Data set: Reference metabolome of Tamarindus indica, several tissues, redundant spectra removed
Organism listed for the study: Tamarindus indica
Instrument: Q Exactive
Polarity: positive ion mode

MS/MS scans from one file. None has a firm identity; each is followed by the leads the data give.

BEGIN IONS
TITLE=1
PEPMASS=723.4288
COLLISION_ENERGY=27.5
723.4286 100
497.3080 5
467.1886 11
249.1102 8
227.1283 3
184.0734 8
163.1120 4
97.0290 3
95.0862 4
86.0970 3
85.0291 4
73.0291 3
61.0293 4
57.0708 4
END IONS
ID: Low-mass fragments fit 163.1120 C11H15O+, 97.0290 C5H5O2+, 86.0970 C5H12N+.

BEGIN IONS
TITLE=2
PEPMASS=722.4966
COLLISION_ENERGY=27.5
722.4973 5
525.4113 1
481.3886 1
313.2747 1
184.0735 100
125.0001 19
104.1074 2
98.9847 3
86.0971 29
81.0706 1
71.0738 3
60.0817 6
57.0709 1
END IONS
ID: Tentatively the lipid PC 29:1;O2 (C37H72NO10P, [M+H]+).
Assigned peaks: 60.0817 C3H10N+ | 86.0971 C5H12N+ | 125.0001 C2H6O4P+ | 184.0735 C5H15NO4P+ | 722.4973 C37H73NO10P+ (precursor)

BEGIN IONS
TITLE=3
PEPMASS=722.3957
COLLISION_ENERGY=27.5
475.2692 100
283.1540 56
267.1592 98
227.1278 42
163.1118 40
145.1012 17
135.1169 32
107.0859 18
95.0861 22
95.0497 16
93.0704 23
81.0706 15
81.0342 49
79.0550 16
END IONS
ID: Best ion formula, uncertain: C34H60NO15+.
Assigned peaks: 79.0550 C6H7+ | 81.0342 C5H5O+ | 81.0706 C6H9+ | 93.0704 C7H9+ | 95.0497 C6H7O+ | 95.0861 C7H11+ | 107.0859 C8H11+ | 135.1169 C10H15+ | 145.1012 C11H13+ | 163.1118 C11H15O+ | 227.1278 C12H19O4+ | 267.1592 C15H23O4+ | 283.1540 C15H23O5+

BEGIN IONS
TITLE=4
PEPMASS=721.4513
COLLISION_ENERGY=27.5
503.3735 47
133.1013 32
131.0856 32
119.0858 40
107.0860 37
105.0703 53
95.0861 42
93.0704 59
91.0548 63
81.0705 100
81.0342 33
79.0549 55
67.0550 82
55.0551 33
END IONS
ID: Best ion formula, uncertain: C40H65O11+.
Assigned peaks: 55.0551 C4H7+ | 67.0550 C5H7+ | 79.0549 C6H7+ | 81.0342 C5H5O+ | 81.0705 C6H9+ | 91.0548 C7H7+ | 93.0704 C7H9+ | 95.0861 C7H11+ | 105.0703 C8H9+ | 107.0860 C8H11+ | 119.0858 C9H11+ | 131.0856 C10H11+ | 133.1013 C10H13+ | 503.3735 C31H51O5+

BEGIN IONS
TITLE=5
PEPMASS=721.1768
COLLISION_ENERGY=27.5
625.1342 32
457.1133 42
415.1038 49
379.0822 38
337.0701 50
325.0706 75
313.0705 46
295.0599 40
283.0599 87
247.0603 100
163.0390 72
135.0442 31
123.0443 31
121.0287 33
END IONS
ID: Low-mass fragments fit 123.0443 C7H7O2+.

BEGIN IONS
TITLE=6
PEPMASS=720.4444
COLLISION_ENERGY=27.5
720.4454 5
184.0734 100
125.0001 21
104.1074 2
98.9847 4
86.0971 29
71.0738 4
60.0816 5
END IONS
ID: Likely the lipid PC 28:3;O3 (C36H66NO11P, [M+H]+).
Assigned peaks: 60.0816 C3H10N+ | 86.0971 C5H12N+ | 125.0001 C2H6O4P+ | 184.0734 C5H15NO4P+ | 720.4454 C36H67NO11P+ (precursor)

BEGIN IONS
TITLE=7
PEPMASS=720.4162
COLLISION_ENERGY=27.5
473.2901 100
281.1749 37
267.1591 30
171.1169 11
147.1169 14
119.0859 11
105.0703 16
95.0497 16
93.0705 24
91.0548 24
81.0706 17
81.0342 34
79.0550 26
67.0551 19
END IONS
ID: Best ion formula, uncertain: C35H62NO14+.
Assigned peaks: 67.0551 C5H7+ | 79.0550 C6H7+ | 81.0342 C5H5O+ | 81.0706 C6H9+ | 91.0548 C7H7+ | 93.0705 C7H9+ | 95.0497 C6H7O+ | 105.0703 C8H9+ | 119.0859 C9H11+ | 147.1169 C11H15+ | 171.1169 C13H15+ | 267.1591 C15H23O4+ | 281.1749 C16H25O4+

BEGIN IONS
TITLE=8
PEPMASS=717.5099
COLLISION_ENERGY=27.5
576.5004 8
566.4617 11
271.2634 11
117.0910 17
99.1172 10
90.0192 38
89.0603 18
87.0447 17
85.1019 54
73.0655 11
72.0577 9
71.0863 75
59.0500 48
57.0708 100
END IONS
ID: Low-mass fragments fit 117.0910 C6H13O2+, 99.1172 C7H15+.

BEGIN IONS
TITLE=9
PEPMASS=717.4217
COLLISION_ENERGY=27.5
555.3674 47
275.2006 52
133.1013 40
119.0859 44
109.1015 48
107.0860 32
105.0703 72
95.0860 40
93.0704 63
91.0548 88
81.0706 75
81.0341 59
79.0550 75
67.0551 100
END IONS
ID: Low-mass fragments fit 133.1013 C10H13+, 119.0859 C9H11+, 109.1015 C8H13+, 107.0860 C8H11+, 105.0703 C8H9+, 95.0860 C7H11+, 93.0704 C7H9+, 91.0548 C7H7+.

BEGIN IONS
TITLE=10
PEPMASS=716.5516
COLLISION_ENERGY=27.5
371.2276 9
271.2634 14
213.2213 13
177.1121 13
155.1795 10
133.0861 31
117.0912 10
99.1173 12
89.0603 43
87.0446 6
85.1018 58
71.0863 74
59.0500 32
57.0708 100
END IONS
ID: C36H78NO12+; most likely C36H74O12 as [M+NH4]+. No structure assigned.
Chance of each structure for C36H74O12 [M+NH4]+: CCCCCCCCCCOCC(C)OCC(C)OCC(C)OCC(C)OCCOCCOCCOCCOCCOCCOCCO (in silico) (0.16) | not listed (0.84)
Assigned peaks: 57.0708 C4H9+ | 59.0500 C3H7O+ | 71.0863 C5H11+ | 85.1018 C6H13+ | 87.0446 C4H7O2+ | 89.0603 C4H9O2+ | 99.1173 C7H15+ | 117.0912 C6H13O2+ | 133.0861 C6H13O3+ | 155.1795 C11H23+ | 177.1121 C8H17O4+ | 213.2213 C14H29O+ | 271.2634 C17H35O2+ | 371.2276 C16H35O9+

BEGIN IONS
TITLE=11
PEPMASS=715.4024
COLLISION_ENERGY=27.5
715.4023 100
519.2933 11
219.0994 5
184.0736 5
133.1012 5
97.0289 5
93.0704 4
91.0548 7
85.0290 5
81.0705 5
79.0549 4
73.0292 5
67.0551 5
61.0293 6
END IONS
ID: Low-mass fragments fit 133.1012 C10H13+, 97.0289 C5H5O2+, 93.0704 C7H9+, 91.0548 C7H7+.

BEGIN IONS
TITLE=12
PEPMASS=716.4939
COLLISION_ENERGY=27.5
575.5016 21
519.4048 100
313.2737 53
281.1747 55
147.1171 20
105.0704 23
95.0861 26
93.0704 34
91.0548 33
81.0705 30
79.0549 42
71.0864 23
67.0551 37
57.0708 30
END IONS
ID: Low-mass fragments fit 147.1171 C11H15+, 105.0704 C8H9+, 95.0861 C7H11+, 93.0704 C7H9+, 91.0548 C7H7+. Formula candidates: C38H70NO11+, score 0.29.

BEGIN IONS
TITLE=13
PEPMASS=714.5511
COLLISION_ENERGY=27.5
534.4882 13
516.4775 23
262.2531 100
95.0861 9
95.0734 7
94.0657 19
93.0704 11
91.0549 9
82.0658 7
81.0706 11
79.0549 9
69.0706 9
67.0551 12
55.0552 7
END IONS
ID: Tentatively the lipid HexCer 34:2;O3 (C40H75NO9, [M+H]+).
Assigned peaks: 55.0552 C4H7+ | 67.0551 C5H7+ | 69.0706 C5H9+ | 79.0549 C6H7+ | 81.0706 C6H9+ | 82.0658 C5H8N+ | 91.0549 C7H7+ | 93.0704 C7H9+ | 94.0657 C6H8N+ | 95.0861 C7H11+ | 262.2531 C18H32N+ | 516.4775 C34H62NO2+ | 534.4882 C34H64NO3+

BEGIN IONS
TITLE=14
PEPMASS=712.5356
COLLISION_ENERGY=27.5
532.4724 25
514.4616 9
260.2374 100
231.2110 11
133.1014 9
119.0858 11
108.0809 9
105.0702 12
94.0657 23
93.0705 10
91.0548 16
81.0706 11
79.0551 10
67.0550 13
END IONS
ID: Tentatively the lipid HexCer 34:3;O3 (C40H73NO9, [M+H]+).
Assigned peaks: 67.0550 C5H7+ | 79.0551 C6H7+ | 81.0706 C6H9+ | 91.0548 C7H7+ | 93.0705 C7H9+ | 94.0657 C6H8N+ | 105.0702 C8H9+ | 108.0809 C7H10N+ | 119.0858 C9H11+ | 133.1014 C10H13+ | 231.2110 C17H27+ | 260.2374 C18H30N+ | 514.4616 C34H60NO2+ | 532.4724 C34H62NO3+

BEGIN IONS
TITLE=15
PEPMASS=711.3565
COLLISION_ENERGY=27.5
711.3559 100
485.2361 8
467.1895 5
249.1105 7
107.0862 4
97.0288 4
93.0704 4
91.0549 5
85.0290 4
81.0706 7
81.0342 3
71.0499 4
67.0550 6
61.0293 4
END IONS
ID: Low-mass fragments fit 97.0288 C5H5O2+, 93.0704 C7H9+, 85.0290 C4H5O2+.

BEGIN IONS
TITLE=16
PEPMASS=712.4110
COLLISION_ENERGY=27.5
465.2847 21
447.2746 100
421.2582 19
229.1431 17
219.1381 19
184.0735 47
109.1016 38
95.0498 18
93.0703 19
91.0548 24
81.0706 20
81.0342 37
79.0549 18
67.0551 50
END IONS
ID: Low-mass fragments fit 109.1016 C8H13+, 93.0703 C7H9+.

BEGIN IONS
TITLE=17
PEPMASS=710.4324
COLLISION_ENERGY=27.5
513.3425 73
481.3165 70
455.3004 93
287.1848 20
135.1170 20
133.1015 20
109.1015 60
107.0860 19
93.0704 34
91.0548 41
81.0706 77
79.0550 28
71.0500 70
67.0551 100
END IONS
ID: Low-mass fragments fit 135.1170 C10H15+, 133.1015 C10H13+, 109.1015 C8H13+, 107.0860 C8H11+, 93.0704 C7H9+, 91.0548 C7H7+.

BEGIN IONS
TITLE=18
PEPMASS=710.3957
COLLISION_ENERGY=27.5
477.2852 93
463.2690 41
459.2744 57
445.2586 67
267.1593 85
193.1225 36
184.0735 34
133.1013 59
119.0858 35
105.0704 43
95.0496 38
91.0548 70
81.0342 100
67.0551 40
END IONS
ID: Low-mass fragments fit 133.1013 C10H13+, 119.0858 C9H11+, 105.0704 C8H9+, 95.0496 C6H7O+, 91.0548 C7H7+.

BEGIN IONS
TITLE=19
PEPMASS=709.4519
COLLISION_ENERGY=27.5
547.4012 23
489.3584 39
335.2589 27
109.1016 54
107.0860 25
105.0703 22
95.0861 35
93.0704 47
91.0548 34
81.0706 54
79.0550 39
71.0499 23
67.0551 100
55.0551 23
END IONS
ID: Best ion formula, uncertain: C39H65O11+.
Assigned peaks: 55.0551 C4H7+ | 67.0551 C5H7+ | 71.0499 C4H7O+ | 79.0550 C6H7+ | 81.0706 C6H9+ | 91.0548 C7H7+ | 93.0704 C7H9+ | 95.0861 C7H11+ | 105.0703 C8H9+ | 107.0860 C8H11+ | 109.1016 C8H13+ | 335.2589 C21H35O3+ | 489.3584 C30H49O5+ | 547.4012 C33H55O6+

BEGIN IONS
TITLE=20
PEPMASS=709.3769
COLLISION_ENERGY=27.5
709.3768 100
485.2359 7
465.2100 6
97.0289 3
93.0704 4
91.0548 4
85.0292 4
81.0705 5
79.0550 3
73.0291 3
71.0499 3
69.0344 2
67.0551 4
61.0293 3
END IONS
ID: Best ion formula, uncertain: C35H58NaO13+.
Assigned peaks: 61.0293 C2H5O2+ | 67.0551 C5H7+ | 69.0344 C4H5O+ | 71.0499 C4H7O+ | 73.0291 C3H5O2+ | 79.0550 C6H7+ | 81.0705 C6H9+ | 85.0292 C4H5O2+ | 91.0548 C7H7+ | 93.0704 C7H9+ | 97.0289 C5H5O2+ | 465.2100 C22H34NaO9+ | 485.2359 C22H38NaO10+ | 709.3768 C35H58NaO13+ (precursor)

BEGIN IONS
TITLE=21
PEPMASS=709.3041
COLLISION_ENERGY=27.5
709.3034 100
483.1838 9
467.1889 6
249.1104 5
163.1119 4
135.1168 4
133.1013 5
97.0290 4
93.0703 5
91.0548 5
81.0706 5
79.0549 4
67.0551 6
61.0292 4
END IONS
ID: Low-mass fragments fit 163.1119 C11H15O+, 135.1168 C10H15+, 133.1013 C10H13+, 93.0703 C7H9+, 91.0548 C7H7+.

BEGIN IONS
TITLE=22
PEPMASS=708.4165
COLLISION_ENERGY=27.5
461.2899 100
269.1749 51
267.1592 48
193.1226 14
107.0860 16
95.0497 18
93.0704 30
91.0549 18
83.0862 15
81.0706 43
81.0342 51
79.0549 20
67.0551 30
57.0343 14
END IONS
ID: Best ion formula, uncertain: C34H62NO14+.
Assigned peaks: 57.0343 C3H5O+ | 67.0551 C5H7+ | 79.0549 C6H7+ | 81.0342 C5H5O+ | 81.0706 C6H9+ | 83.0862 C6H11+ | 91.0549 C7H7+ | 93.0704 C7H9+ | 95.0497 C6H7O+ | 107.0860 C8H11+ | 193.1226 C12H17O2+ | 267.1592 C15H23O4+ | 269.1749 C15H25O4+

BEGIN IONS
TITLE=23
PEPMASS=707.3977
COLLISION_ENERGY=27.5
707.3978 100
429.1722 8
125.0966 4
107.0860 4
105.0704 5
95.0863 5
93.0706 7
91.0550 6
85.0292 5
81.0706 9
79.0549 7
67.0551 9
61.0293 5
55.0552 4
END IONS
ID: Low-mass fragments fit 125.0966 C8H13O+, 107.0860 C8H11+, 105.0704 C8H9+.

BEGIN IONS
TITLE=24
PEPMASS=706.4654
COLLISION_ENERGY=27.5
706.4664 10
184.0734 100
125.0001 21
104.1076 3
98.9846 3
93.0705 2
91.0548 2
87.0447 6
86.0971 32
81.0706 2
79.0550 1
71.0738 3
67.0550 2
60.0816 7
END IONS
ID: Composition C36H69NO10P+; not identified further.
Assigned peaks: 60.0816 C3H10N+ | 86.0971 C5H12N+ | 87.0447 C4H7O2+ | 125.0001 C2H6O4P+ | 184.0734 C5H15NO4P+ | 706.4664 C36H69NO10P+ (precursor)

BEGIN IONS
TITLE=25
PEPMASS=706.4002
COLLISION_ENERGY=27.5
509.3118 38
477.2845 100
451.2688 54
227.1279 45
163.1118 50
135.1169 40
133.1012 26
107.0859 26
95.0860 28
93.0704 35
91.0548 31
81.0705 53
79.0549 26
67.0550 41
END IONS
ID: Composition C34H60NO14+; not identified further.
Assigned peaks: 67.0550 C5H7+ | 79.0549 C6H7+ | 81.0705 C6H9+ | 91.0548 C7H7+ | 93.0704 C7H9+ | 95.0860 C7H11+ | 107.0859 C8H11+ | 133.1012 C10H13+ | 135.1169 C10H15+ | 163.1118 C11H15O+ | 227.1279 C12H19O4+ | 451.2688 C25H39O7+ | 509.3118 C28H45O8+

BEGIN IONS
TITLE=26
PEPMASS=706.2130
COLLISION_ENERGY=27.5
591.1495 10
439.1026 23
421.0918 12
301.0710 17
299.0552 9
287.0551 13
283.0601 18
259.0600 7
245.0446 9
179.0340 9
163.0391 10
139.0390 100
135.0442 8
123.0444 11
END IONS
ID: Best ion formula, uncertain: C36H36NO14+.
Assigned peaks: 123.0444 C7H7O2+ | 135.0442 C8H7O2+ | 139.0390 C7H7O3+ | 163.0391 C9H7O3+ | 179.0340 C9H7O4+ | 245.0446 C13H9O5+ | 259.0600 C14H11O5+ | 283.0601 C16H11O5+ | 287.0551 C15H11O6+ | 299.0552 C16H11O6+ | 301.0710 C16H13O6+ | 421.0918 C23H17O8+ | 439.1026 C23H19O9+ | 591.1495 C31H27O12+

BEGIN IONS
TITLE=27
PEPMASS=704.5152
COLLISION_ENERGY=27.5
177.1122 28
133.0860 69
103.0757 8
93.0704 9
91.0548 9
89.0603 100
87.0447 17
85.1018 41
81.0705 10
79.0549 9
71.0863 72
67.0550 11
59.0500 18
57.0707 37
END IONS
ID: [M+NH4]+ of C34H70O13; a weak lead is CCCCCCCCCCOCCOCCOCCOCCOCCOCCOCCOCCOCCOCCOCCOCCO or something close to it.
Chance of each structure for C34H70O13 [M+NH4]+: CCCCCCCCCCOCCOCCOCCOCCOCCOCCOCCOCCOCCOCCOCCOCCO (0.54) | not listed (0.46)
Assigned peaks: 57.0707 C4H9+ | 59.0500 C3H7O+ | 67.0550 C5H7+ | 71.0863 C5H11+ | 79.0549 C6H7+ | 81.0705 C6H9+ | 85.1018 C6H13+ | 87.0447 C4H7O2+ | 89.0603 C4H9O2+ | 91.0548 C7H7+ | 93.0704 C7H9+ | 103.0757 C5H11O2+ | 133.0860 C6H13O3+ | 177.1122 C8H17O4+

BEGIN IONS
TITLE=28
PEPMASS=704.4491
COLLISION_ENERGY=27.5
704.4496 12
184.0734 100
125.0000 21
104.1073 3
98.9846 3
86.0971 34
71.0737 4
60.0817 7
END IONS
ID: Tentatively the lipid PC 28:3;O2 (C36H66NO10P, [M+H]+).
Assigned peaks: 60.0817 C3H10N+ | 86.0971 C5H12N+ | 125.0000 C2H6O4P+ | 184.0734 C5H15NO4P+ | 704.4496 C36H67NO10P+ (precursor)

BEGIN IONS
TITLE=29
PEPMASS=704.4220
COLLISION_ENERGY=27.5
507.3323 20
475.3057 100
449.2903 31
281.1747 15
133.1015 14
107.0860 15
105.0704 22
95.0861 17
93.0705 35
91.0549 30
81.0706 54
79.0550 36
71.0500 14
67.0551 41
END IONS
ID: Composition C35H62NO13+; not identified further.
Assigned peaks: 67.0551 C5H7+ | 71.0500 C4H7O+ | 79.0550 C6H7+ | 81.0706 C6H9+ | 91.0549 C7H7+ | 93.0705 C7H9+ | 95.0861 C7H11+ | 105.0704 C8H9+ | 107.0860 C8H11+ | 133.1015 C10H13+ | 281.1747 C16H25O4+ | 449.2903 C26H41O6+ | 507.3323 C29H47O7+
